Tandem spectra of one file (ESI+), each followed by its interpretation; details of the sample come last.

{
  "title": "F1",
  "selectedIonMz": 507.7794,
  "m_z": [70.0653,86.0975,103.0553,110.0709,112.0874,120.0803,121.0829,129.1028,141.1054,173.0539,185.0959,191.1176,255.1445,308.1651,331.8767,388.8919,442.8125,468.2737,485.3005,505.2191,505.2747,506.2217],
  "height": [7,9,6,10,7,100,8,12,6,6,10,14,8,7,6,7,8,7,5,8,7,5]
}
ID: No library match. Formula: undetermined. Fragments with one fitting formula: 129.1028 C6H13N2O+, 120.0803 C8H10N+, 112.0874 C5H10N3+, 110.0709 C5H8N3+, 70.0653 C4H8N+. Possible markers: 120.0803 (phenylalanine immonium). Elutes at 3.4 min.

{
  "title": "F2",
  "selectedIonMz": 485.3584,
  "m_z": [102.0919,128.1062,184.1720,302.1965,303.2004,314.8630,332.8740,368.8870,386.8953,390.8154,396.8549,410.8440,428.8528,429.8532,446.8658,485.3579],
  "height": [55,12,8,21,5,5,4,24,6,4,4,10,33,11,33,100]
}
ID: Ion C26H49N2O6+, likely [M+H]+ of C26H48N2O6; structure open. Elutes at 1.5 min.

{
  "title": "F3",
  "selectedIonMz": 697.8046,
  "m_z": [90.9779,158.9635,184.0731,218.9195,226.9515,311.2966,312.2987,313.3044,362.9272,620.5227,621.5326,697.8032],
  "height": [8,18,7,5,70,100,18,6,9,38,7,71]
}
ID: Likely inorganic or metal-containing ion. Estimated probability 0.65. Elutes at 10.1 min.

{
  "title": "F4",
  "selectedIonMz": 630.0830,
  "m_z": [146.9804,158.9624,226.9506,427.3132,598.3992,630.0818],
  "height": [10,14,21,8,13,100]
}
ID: Likely inorganic or metal-containing ion. Estimated probability 0.65. Elutes at 9.0 min.

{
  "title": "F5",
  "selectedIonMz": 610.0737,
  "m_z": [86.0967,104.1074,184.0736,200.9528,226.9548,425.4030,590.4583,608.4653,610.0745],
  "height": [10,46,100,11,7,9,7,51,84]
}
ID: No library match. Formula: undetermined. Fragments with one fitting formula: 104.1074 C5H14NO+, 86.0967 C5H12N+. Possible markers: 104.1074 (choline). Elutes at 9.6 min.

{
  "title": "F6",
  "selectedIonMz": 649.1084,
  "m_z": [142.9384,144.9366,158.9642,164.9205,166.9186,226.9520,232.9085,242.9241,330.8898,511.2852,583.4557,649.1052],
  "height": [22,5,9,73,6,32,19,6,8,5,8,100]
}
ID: Likely inorganic or metal-containing ion. Estimated probability 0.65. Elutes at 10.0 min.

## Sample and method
Sample origin: Mus musculus
Acquired on: impact
Preparation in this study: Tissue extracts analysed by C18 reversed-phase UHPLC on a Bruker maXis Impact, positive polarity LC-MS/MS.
Run details: treatment: GBS colonization; material: vagina; method: C18 RP-UHPLC positive maXis Impact
Tags: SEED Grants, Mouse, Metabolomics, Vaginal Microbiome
